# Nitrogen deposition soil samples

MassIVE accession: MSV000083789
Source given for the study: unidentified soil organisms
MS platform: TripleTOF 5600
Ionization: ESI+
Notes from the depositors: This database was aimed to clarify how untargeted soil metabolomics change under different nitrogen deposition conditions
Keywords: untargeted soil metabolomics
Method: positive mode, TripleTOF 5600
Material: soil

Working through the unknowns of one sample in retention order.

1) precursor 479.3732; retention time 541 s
55.0576 115
109.0636 112
109.1008 137 C8H13+
199.1447 134
201.1629 135 C15H21+
285.1884 161
371.2591 137
416.3293 242 C27H44O3+•
425.3427 343 C29H45O2+
443.3532 999 C29H47O3+
444.3322 150
461.3633 102 C29H49O4+
461.3796 128
461.4384 153
Call: Likely formula C29H50O5 ([M+H]+, ion C29H51O5+). (p = 0.72)

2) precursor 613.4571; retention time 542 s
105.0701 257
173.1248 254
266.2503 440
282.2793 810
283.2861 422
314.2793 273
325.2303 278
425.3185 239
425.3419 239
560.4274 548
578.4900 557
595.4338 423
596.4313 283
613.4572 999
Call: Precursor loses NH3 to 596.4313. Fragments with one fitting formula: 105.0701 C8H9+. Formula: undetermined. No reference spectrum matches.

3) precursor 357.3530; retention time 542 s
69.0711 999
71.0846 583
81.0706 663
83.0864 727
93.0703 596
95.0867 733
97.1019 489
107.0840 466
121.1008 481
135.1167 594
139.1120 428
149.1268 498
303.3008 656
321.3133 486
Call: Fragments with one fitting formula: 135.1167 C10H15+, 121.1008 C9H13+, 97.1019 C7H13+, 95.0867 C7H11+, 93.0703 C7H9+, 83.0864 C6H11+, 81.0706 C6H9+, 71.0846 C5H11+. Formula: undetermined. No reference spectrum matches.

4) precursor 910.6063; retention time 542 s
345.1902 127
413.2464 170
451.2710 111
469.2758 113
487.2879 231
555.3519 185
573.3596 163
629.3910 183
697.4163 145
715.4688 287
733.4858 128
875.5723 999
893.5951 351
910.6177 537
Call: Precursor loses H2O + NH3 to 875.5723. Formula: undetermined. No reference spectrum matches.

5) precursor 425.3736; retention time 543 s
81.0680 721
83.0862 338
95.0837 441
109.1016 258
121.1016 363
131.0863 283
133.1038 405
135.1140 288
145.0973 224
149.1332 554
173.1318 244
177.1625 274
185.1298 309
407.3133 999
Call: Fragments with one fitting formula: 149.1332 C11H17+, 145.0973 C6H13N2O2+, 131.0863 C10H11+, 121.1016 C9H13+, 109.1016 C8H13+, 83.0862 C6H11+. Formula: undetermined. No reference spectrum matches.

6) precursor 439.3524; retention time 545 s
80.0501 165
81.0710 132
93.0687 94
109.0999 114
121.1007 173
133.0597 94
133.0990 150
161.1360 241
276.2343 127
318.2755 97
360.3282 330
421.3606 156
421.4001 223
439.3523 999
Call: Fragments with one fitting formula: 121.1007 C9H13+, 81.0710 C6H9+, 80.0501 C5H6N+. Formula: undetermined. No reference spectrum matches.

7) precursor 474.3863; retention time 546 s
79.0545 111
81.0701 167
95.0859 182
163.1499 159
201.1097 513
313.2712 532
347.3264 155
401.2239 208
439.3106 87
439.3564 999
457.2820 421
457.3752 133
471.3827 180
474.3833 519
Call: Fragments with one fitting formula: 95.0859 C7H11+, 81.0701 C6H9+, 79.0545 C6H7+. Formula: undetermined. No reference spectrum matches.

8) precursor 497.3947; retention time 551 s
81.0687 91
95.0861 285 C7H11+
109.1013 93 C8H13+
109.1114 94
111.0754 95
111.1186 95
112.0770 118
123.1230 175
140.0703 476 C7H10NO2+
168.0650 999 C8H10NO3+
339.3090 124
462.3390 192
462.3758 145
479.4089 98
Call: Tentative composition C28H53N2O5+. (p = 0.79)

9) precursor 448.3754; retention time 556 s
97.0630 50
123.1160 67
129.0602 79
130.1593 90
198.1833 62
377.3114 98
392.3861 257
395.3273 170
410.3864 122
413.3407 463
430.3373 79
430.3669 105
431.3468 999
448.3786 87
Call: Tentative composition C26H51NNaO3+. Another ion of the same compound would help confirm this.

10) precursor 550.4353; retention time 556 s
75.0461 83
85.0283 157 C4H5O2+
91.0396 225 C3H7O3+
93.0550 523 C3H9O3+
97.0293 76 C5H5O2+
111.1167 121 C8H15+
127.0393 103 C6H7O3+
145.0495 420 C6H9O4+
163.0595 999 C6H11O5+
255.1086 470 C9H19O8+
282.2774 72
472.3276 81
532.4554 117
533.3582 93
Call: Likely formula C29H56O8 ([M+NH4]+, ion C29H60NO8+). (p = 0.84).
Structure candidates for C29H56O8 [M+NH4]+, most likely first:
- CC(=CCOCC(O)COC1OC(CO)C(O)C(O)C1O)CCCC(C)CCCC(C)CCCC(C)C (in silico), p=16%
- CC(=CCOCC(CO)OC1OC(CO)C(O)C(O)C1O)CCCC(C)CCCC(C)CCCC(C)C (in silico), p=4%
- something else, p=80%

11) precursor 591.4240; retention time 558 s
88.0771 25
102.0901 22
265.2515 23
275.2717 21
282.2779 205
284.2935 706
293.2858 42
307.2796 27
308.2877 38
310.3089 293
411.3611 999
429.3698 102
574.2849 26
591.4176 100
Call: Precursor loses C6H10O5 to 429.3698, C6H12O6 to 411.3611. Formula: undetermined. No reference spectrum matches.

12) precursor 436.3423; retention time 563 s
55.0573 368
67.0557 467
69.0719 779
77.0394 390 C6H5+
79.0542 527 C6H7+
81.0698 981 C6H9+
83.0511 339
83.0857 427 C6H11+
91.0559 308
93.0701 596 C7H9+
95.0893 385
100.0769 447 C5H10NO+
107.0878 410
149.0226 999 C8H5O3+
Call: Tentative composition C26H46NO4+. (p = 0.82)

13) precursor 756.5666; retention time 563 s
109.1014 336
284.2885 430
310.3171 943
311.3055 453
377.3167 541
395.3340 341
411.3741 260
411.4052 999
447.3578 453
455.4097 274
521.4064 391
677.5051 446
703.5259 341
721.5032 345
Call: Fragments with one fitting formula: 109.1014 C8H13+. Formula: undetermined. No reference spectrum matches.

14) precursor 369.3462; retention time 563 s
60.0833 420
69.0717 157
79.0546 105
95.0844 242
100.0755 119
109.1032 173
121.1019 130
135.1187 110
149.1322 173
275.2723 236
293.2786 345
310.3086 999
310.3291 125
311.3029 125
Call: Fragments with one fitting formula: 149.1322 C11H17+, 121.1019 C9H13+, 79.0546 C6H7+. Formula: undetermined. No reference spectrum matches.

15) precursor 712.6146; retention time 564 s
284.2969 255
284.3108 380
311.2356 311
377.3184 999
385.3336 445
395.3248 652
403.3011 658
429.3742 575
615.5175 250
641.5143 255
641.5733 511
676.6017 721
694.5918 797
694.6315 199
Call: Formula: undetermined. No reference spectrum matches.

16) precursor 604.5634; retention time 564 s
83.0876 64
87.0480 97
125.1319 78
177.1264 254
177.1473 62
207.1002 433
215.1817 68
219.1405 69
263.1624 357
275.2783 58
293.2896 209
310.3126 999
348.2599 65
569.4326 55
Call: Fragments with one fitting formula: 125.1319 C9H17+. Formula: undetermined. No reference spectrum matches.

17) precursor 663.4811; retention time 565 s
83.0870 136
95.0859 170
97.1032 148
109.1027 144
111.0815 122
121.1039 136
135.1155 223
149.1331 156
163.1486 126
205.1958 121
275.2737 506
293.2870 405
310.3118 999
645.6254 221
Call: Fragments with one fitting formula: 163.1486 C12H19+, 149.1331 C11H17+, 111.0815 C7H11O+, 95.0859 C7H11+. Formula: undetermined. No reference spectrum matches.

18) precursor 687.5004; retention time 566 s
105.0708 27 C8H9+
384.3145 26 C25H40N2O+•
393.3384 30 C25H45O3+
461.3286 21
494.3923 21 C26H53N3NaO4+
574.4136 133 C34H56NO6+
616.5120 19
651.5794 54
657.4977 22 C36H66N4NaO5+
657.5098 37
669.5452 20
669.6068 37
669.6300 55
687.5009 999 C37H68N4NaO6+ (precursor)
Call: Likely formula C37H68N4O6 ([M+Na]+, ion C37H68N4NaO6+). Another ion of the same compound would help confirm this. (p = 0.85)

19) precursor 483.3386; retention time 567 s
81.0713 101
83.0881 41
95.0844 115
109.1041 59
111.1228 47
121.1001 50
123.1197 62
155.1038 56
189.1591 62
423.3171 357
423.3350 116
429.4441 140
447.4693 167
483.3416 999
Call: Precursor loses C2H4O2 to 423.3171. Formula: undetermined. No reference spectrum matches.

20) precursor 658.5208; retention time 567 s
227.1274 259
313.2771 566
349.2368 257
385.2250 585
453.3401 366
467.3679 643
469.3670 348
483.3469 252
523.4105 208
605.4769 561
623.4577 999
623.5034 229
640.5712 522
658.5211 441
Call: Formula: undetermined. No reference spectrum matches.

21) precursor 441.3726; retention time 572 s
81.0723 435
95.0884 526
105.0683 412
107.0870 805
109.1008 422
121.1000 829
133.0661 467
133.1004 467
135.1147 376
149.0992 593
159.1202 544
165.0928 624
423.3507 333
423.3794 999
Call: Fragments with one fitting formula: 109.1008 C8H13+. Formula: undetermined. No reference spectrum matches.

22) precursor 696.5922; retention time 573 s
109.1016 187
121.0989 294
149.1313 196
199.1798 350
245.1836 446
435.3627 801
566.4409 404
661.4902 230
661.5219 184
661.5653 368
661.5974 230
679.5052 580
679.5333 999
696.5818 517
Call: Fragments with one fitting formula: 109.1016 C8H13+. Formula: undetermined. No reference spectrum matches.

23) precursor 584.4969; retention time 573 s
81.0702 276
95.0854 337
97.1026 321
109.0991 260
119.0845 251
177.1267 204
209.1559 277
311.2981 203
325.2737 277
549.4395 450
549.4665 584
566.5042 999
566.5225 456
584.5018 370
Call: Fragments with one fitting formula: 95.0854 C7H11+, 81.0702 C6H9+. Formula: undetermined. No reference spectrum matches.

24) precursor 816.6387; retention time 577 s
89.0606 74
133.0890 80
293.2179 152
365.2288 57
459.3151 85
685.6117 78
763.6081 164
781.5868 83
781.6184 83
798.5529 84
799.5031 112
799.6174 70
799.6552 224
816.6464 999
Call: Precursor loses NH3 to 799.6174. Fragments with one fitting formula: 89.0606 C4H9O2+. Formula: undetermined. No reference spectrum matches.

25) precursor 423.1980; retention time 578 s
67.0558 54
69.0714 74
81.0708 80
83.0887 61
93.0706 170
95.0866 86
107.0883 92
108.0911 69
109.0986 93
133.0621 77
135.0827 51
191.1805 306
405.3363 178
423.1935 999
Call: Fragments with one fitting formula: 95.0866 C7H11+, 93.0706 C7H9+, 81.0708 C6H9+. Formula: undetermined. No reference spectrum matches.

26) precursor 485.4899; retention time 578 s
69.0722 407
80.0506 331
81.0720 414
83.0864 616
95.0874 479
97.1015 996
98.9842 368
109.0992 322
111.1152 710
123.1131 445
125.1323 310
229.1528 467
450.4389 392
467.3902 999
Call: Fragments with one fitting formula: 125.1323 C9H17+, 97.1015 C7H13+, 83.0864 C6H11+, 80.0506 C5H6N+. Formula: undetermined. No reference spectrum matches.

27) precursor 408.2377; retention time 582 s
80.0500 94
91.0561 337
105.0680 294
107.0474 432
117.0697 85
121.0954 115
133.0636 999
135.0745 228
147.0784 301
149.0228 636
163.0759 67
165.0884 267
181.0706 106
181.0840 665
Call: Tentative composition C22H34NO6+. Another ion of the same compound would help confirm this. Much of the strong signal is not assigned to this ion.

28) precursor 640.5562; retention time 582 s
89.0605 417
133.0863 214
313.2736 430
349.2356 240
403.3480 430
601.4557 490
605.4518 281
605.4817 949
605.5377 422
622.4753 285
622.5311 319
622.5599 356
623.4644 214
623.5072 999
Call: Fragments with one fitting formula: 89.0605 C4H9O2+. Formula: undetermined. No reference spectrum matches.

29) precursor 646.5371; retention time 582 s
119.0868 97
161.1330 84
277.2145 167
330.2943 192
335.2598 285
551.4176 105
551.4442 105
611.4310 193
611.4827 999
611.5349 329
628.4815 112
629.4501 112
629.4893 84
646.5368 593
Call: Fragments with one fitting formula: 161.1330 C12H17+, 119.0868 C9H11+. Formula: undetermined. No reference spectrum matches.
